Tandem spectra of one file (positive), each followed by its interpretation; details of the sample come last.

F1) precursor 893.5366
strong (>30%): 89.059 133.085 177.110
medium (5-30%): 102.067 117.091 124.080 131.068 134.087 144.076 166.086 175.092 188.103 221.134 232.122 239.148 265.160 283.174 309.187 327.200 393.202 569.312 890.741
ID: Low-mass fragments fit 144.076 C5H10N3O2+, 89.059 C4H9O2+. RT 4.4 min.

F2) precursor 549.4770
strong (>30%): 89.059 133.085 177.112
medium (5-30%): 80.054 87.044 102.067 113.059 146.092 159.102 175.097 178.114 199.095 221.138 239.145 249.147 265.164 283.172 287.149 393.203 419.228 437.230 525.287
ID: Low-mass fragments fit 159.102 C8H15O3+, 146.092 C5H12N3O2+, 89.059 C4H9O2+, 87.044 C4H7O2+. RT 4.5 min.

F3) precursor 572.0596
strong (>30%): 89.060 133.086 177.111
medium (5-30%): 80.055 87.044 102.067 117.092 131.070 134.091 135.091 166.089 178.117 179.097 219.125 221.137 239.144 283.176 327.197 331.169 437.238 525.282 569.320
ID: Low-mass fragments fit 135.091 C8H11N2+, 117.092 C6H13O2+, 89.060 C4H9O2+, 87.044 C4H7O2+. RT 4.5 min.

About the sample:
Organism or sample type: Homo sapiens
MS platform: maXis
Time: clinic visit
Treatment: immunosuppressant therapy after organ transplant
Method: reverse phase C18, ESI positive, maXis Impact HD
Extract: methanol 100%
Side: Right
Clinical group: transplant recipients, chronic illness
Material: face skin swab
Dataset: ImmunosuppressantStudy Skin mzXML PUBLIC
